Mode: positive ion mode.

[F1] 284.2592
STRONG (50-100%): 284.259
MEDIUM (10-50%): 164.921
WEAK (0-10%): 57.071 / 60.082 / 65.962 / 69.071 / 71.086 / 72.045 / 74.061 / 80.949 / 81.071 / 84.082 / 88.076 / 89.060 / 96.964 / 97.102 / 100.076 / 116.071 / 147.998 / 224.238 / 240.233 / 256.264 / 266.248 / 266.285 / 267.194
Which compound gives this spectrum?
Best ion formula, uncertain: C17H34NO2+. The spectrum may be mixed. RT 129 s. CE 27.5.

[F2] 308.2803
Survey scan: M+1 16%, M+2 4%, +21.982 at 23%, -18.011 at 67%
STRONG (50-100%): 89.060 / 151.097 [C6H15O4+] / 164.921
MEDIUM (10-50%): 57.071 [C4H9+] / 71.086 [C5H11+] / 85.102 [C6H13+] / 96.963 / 101.060 [C5H9O2+] / 107.071 [C4H11O3+] / 133.086 / 149.118 [C7H17O3+] / 222.880
WEAK (0-10%): 55.934 / 55.958 / 62.994 / 83.969 / 87.081 [C5H11O+] / 90.977 / 115.076 [C6H11O2+] / 122.059 / 133.894 / 141.164 [C10H21+] / 166.917
Best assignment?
C16H38NO4+; most likely C16H34O4 as [M+NH4]+. No structure assigned. Class: Organooxygen compounds. (p = 0.85). RT 130 s. CE 27.5.
Ranked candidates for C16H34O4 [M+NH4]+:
- 2-[2-(2-decoxyethoxy)ethoxy]ethanol, CCCCCCCCCCOCCOCCOCCO (0.39)
- 2-[2-(2-decan-2-yloxyethoxy)ethoxy]ethanol, CCCCCCCCC(C)OCCOCCOCCO (0.16)
- 2-[2-[2-(3-methylnonoxy)ethoxy]ethoxy]ethanol, CCCCCCC(C)CCOCCOCCOCCO (0.03)
- 2-[2-(2-decan-3-yloxyethoxy)ethoxy]ethanol, CCCCCCCC(CC)OCCOCCOCCO (0.03)
- something else (0.39)

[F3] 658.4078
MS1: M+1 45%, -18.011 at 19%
STRONG (50-100%): 159.077 [C6H11N2O3+] / 307.129 [C15H19N2O5+]
MEDIUM (10-50%): 141.066 [C6H9N2O2+] / 325.140 [C15H21N2O6+] / 473.193 [C24H29N2O8+]
WEAK (0-10%): 89.060 / 96.963 / 133.086 / 363.192 [C19H27N2O5+] / 455.182
What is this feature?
Tentatively CCc1cc(CCC(=O)OCCNC(=O)C(=O)NCCOC(=O)CCc2cc(CC)c(O)c(C(C)(C)C)c2)cc(C(C)(C)C)c1O or a related isomer (C36H52N2O8, [M+NH4]+). Class: Carboxylic acids and derivatives. (p = 0.51). RT 131 s. CE 27.5.

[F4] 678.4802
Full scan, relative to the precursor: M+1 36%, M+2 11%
STRONG (50-100%): 89.060 [C4H9O2+] / 133.086 [C6H13O3+]
MEDIUM (10-50%): 57.071 [C4H9+] / 71.086 [C5H11+] / 85.102 [C6H13+] / 87.045 [C4H7O2+] / 96.964 / 121.065 [C8H9O+] / 147.081 [C10H11O+] / 149.024 [C8H5O3+] / 149.118 [C7H17O3+] / 165.092 [C10H13O2+] / 177.112 [C8H17O4+] / 247.206 [C17H27O+] / 291.232 [C19H31O2+]
WEAK (0-10%): 69.071 [C5H9+] / 73.066 [C4H9O+] / 87.081 [C5H11O+] / 107.071 [C4H11O3+] / 121.123 / 130.087 / 131.071 [C6H11O3+] / 135.081 / 149.096 [C10H13O+] / 163.112 / 167.034 [C8H7O4+] / 175.097 / 209.118
Identity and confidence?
Tentatively CC(C)CCCCCCc1ccc(OCCOCCOCCOCCOCCOCCOCCOCCOCCOCCO)cc1 or a related isomer (C35H64O11, [M+NH4]+). Class: Phenol ethers. (p = 0.52). RT 131 s. CE 27.5.
Ranked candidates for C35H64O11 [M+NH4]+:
- CCCCCCCCCc1ccc(OCCOCCOCCOCCOCCOCCOCCOCCOCCOCCO)cc1 (0.29)
- CCCCCCC(C)(C)c1ccc(OCCOCCOCCOCCOCCOCCOCCOCCOCCOCCO)cc1 (0.14)
- CC(C)C(C)CC(C)(C)c1ccc(OCCOCCOCCOCCOCCOCCOCCOCCOCCOCCO)cc1 (0.06)
- CC(C)CCCCCCc1ccc(OCCOCCOCCOCCOCCOCCOCCOCCOCCOCCO)cc1 (0.03)
- something else (0.48)

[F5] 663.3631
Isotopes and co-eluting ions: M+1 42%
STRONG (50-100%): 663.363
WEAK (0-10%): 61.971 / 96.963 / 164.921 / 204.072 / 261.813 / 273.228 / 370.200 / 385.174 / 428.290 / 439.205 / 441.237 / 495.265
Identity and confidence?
Best ion formula, uncertain: C36H52N2NaO8+. This ion alone may not settle the call. RT 132 s. CE 27.5.

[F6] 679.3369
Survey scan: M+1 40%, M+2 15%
STRONG (50-100%): 89.060 / 133.086
MEDIUM (10-50%): 57.071 [C4H9+] / 71.086 [C5H11+] / 85.102 [C6H13+] / 87.045 [C4H7O2+] / 96.963 / 121.065 [C8H9O+] / 134.090 / 147.081 [C10H11O+] / 149.024 [C8H5O3+] / 149.118 [C7H17O3+] / 165.092 [C10H13O2+] / 177.113 / 247.206 [C17H27O+] / 248.210 / 291.233 [C19H31O2+] / 292.236 / 679.338 [C36H52KN2O8+ (precursor)]
WEAK (0-10%): 72.090 / 79.941 / 86.105 / 88.048 / 88.091 / 90.064 / 107.071 [C4H11O3+] / 131.107 [C7H15O2+] / 135.081 [C9H11O+] / 149.097 [C10H13O+] / 157.861 / 175.098 [C8H15O4+] / 421.155 [C22H26KN2O4+] / 488.269 / 533.305 [C32H46KO4+] / 538.375 / 663.595
Best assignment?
C36H52KN2O8+; most likely C36H52N2O8 as [M+K]+. No structure assigned. Class: Carboxylic acids and derivatives. This ion alone may not settle the call. (p = 0.75). RT 132 s. CE 27.5.

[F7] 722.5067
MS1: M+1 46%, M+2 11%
STRONG (50-100%): 89.060 [C4H9O2+] / 133.086 [C6H13O3+]
MEDIUM (10-50%): 57.071 [C4H9+] / 71.086 [C5H11+] / 85.102 [C6H13+] / 87.045 [C4H7O2+] / 96.963 / 121.065 [C8H9O+] / 147.081 [C10H11O+] / 149.118 [C7H17O3+] / 177.113 [C8H17O4+] / 247.206 [C17H27O+] / 291.233 [C19H31O2+]
WEAK (0-10%): 69.071 [C5H9+] / 87.081 [C5H11O+] / 96.966 / 103.856 / 107.071 [C4H11O3+] / 117.091 / 131.070 [C6H11O3+] / 149.096 [C10H13O+] / 151.164 / 163.112 [C11H15O+] / 165.092 [C10H13O2+] / 183.955 / 184.074 / 246.308 / 273.222 [C19H29O+] / 312.060 / 324.389 / 355.143 / 642.761 / 672.552
What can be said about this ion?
Tentatively CCCCCCCCCc1ccc(OCCOCCOCCOCCOCCOCCOCCOCCOCCOCCOCCO)cc1 or a related isomer (C37H68O12, [M+NH4]+). Class: Phenol ethers. (p = 0.52). RT 132 s. CE 27.5.
Ranked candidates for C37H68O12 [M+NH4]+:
- CCCCCCCCCc1ccc(OCCOCCOCCOCCOCCOCCOCCOCCOCCOCCOCCO)cc1 (0.37)
- CCCCCCC(C)(C)c1ccc(OCCOCCOCCOCCOCCOCCOCCOCCOCCOCCOCCO)cc1 (0.11)
- CCC(C)CCC(CC)c1ccc(OCCOCCOCCOCCOCCOCCOCCOCCOCCOCCOCCO)cc1 (0.06)
- something else (0.46)

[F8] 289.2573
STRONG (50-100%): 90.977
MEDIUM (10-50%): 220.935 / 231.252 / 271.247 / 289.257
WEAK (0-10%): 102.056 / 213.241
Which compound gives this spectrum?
Ion formula C16H34NO3+; adduct and structure open. The selected precursor is its M+1 isotope peak. The spectrum may be mixed. RT 132 s. CE 27.5.

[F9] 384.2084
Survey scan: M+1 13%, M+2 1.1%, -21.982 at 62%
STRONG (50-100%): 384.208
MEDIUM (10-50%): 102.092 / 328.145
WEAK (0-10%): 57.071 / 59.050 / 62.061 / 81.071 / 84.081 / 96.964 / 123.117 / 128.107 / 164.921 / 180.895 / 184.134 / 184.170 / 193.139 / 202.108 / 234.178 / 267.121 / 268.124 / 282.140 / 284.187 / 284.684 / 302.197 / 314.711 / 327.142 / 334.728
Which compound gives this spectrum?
Ion formula C18H32NaO7+; adduct and structure open. The selected precursor is its M+1 isotope peak. RT 134 s. CE 27.5.

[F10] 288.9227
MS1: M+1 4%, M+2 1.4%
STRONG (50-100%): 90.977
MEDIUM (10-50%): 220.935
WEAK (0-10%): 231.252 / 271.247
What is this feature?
Likely inorganic or metal-containing ion. A better scan would help confirm this. (p = 0.78). RT 135 s. CE 27.5.

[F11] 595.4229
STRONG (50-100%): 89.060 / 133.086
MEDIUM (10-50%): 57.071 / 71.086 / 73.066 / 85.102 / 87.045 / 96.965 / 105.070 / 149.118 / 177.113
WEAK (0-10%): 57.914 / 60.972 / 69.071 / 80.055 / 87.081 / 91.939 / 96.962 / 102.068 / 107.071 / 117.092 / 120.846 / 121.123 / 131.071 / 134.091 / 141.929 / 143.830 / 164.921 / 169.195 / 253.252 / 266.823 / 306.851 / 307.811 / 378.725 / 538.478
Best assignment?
Small ions: 169.195 C12H25+, 149.118 C7H17O3+, 133.086 C6H13O3+, 131.071 C6H11O3+, 117.092 C6H13O2+, 107.071 C4H11O3+, 105.070 C8H9+, 89.060 C4H9O2+. Tentative formulas, best first: C34H59O8+, score 0.17. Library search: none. RT 135 s. CE 27.5.

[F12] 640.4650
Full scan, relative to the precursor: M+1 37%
STRONG (50-100%): 89.060 [C4H9O2+] / 133.086 [C6H13O3+] / 135.117 [C10H15+]
MEDIUM (10-50%): 83.086 [C6H11+] / 96.964 / 107.086 [C8H11+] / 109.102 [C8H13+] / 121.102 [C9H13+] / 123.117 [C9H15+] / 149.133 [C11H17+] / 177.113 [C8H17O4+] / 191.180 [C14H23+] / 216.123 [C10H18NO4+]
WEAK (0-10%): 57.071 [C4H9+] / 69.071 [C5H9+] / 81.071 [C6H9+] / 84.081 / 87.045 / 87.081 / 93.071 [C7H9+] / 95.086 [C7H11+] / 107.071 [C4H11O3+] / 119.086 / 121.123 / 137.133 / 149.118 [C7H17O3+] / 151.097 [C6H15O4+] / 164.921 / 166.159 / 195.123 [C8H19O5+] / 202.108 [C9H16NO4+] / 239.149 [C10H23O6+] / 283.175 [C12H27O7+]
What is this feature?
Best ion formula, uncertain: C32H66NO11+. This spectrum alone may not be enough to confirm it. (p = 0.79). RT 137 s. CE 27.5.

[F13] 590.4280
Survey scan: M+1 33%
STRONG (50-100%): 71.086 [C5H11+] / 89.060 / 133.086
MEDIUM (10-50%): 57.071 [C4H9+] / 85.102 [C6H13+] / 87.045 [C4H7O2+] / 121.065 [C8H9O+] / 147.081 [C10H11O+] / 149.118 [C7H17O3+] / 165.091 [C10H13O2+] / 177.113 / 209.118 [C12H17O3+] / 247.206 [C17H27O+] / 291.232 [C19H31O2+]
WEAK (0-10%): 69.071 [C5H9+] / 87.081 [C5H11O+] / 96.964 / 107.071 [C4H11O3+] / 131.071 [C6H11O3+] / 149.096 [C10H13O+] / 163.112 [C11H15O+] / 191.107 [C12H15O2+]
Annotation?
Tentatively CCCCCCCCCc1ccc(OCCOCCOCCOCCOCCOCCOCCOCCO)cc1 or a related isomer (C31H56O9, [M+NH4]+). Class: Phenol ethers. (p = 0.53). RT 137 s. CE 27.5.
Ranked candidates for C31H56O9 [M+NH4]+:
- CCCCCCCCCc1ccc(OCCOCCOCCOCCOCCOCCOCCOCCO)cc1 (0.42)
- CCCCCCC(C)(C)c1ccc(OCCOCCOCCOCCOCCOCCOCCOCCO)cc1 (0.07)
- CCC(C)CCC(CC)c1ccc(OCCOCCOCCOCCOCCOCCOCCOCCO)cc1 (0.03)
- something else (0.48)

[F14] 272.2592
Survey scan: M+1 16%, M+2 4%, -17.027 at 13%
STRONG (50-100%): 272.259 [C16H34NO2+ (precursor)]
MEDIUM (10-50%): 58.066 [C3H8N+] / 104.071 [C4H10NO2+] / 254.248 [C16H32NO+ (H2O lost)]
WEAK (0-10%): 57.071 [C4H9+] / 62.061 [C2H8NO+] / 71.086 [C5H11+] / 85.102 [C6H13+] / 86.061 / 88.076 [C4H10NO+] / 90.977 / 95.086 [C7H11+] / 96.964 / 100.076 [C5H10NO+] / 109.102 / 123.117 [C9H15+] / 126.100 / 195.138 / 212.165 / 212.238 [C14H30N+ (C2H4O2 lost)] / 254.284
What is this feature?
Likely 2-(Dodecyldimethylammonio)acetate, CCCCCCCCCCCC[N+](C)(C)CC(=O)[O-] or a close isomer (C16H33NO2, [M+H]+). (p = 0.70). RT 137 s. CE 27.5.
Ranked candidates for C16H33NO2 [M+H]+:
- 2-(Dodecyldimethylammonio)acetate, CCCCCCCCCCCC[N+](C)(C)CC(=O)[O-] (0.70)
- something else (0.30)

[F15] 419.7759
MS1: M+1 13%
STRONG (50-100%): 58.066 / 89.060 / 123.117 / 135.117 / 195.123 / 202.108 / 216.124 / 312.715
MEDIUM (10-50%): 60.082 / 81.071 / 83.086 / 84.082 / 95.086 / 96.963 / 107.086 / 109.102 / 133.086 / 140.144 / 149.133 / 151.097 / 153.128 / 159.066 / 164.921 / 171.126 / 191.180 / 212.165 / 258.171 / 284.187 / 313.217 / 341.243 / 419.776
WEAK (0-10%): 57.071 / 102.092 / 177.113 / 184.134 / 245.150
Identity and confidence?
Small ions: 159.066 C7H11O4+, 153.128 C10H17O+, 151.097 C6H15O4+, 149.133 C11H17+, 140.144 C9H18N+, 135.117 C10H15+, 133.086 C6H13O3+, 123.117 C9H15+, 109.102 C8H13+, 107.086 C8H11+, 102.092 C5H12NO+, 95.086 C7H11+, 89.060 C4H9O2+, 81.071 C6H9+. No confident formula. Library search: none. RT 138 s. CE 27.5.

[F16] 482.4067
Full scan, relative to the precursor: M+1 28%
STRONG (50-100%): 89.060 / 133.086
MEDIUM (10-50%): 71.086 [C5H11+] / 80.949 / 85.102 [C6H13+] / 90.977 / 96.964 / 149.118 [C7H17O3+] / 177.113 / 184.074 / 220.935 / 283.176 [C12H27O7+]
WEAK (0-10%): 57.071 [C4H9+] / 58.975 / 69.071 [C5H9+] / 69.995 / 87.045 [C4H7O2+] / 107.071 [C4H11O3+] / 109.873 / 128.903 / 164.921 / 199.028 / 221.099 / 239.150 [C10H23O6+] / 244.902 / 306.852 / 390.800 / 398.981 / 416.910 / 439.156 / 472.378
Identity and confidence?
C25H56NO7+; most likely C25H52O7 as [M+NH4]+. No structure assigned. (p = 0.88). RT 138 s. CE 27.5.
Ranked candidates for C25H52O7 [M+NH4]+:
- CCCCCCCCCCCCCOCCOCCOCCOCCOCCOCCO (0.23)
- CCCCCCCCCCCC(C)OCCOCCOCCOCCOCCOCCO (in silico) (0.06)
- something else (0.71)

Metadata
Sample origin: Homo sapiens
MS platform: Thermo Q Exactive Orbitrap
Sample metadata: clinical group: healthy; material: adipose tissue; extract: acetonitrile phase (polar lipids); sample source: Gluteal WAT; extraction phase: ACN
Study: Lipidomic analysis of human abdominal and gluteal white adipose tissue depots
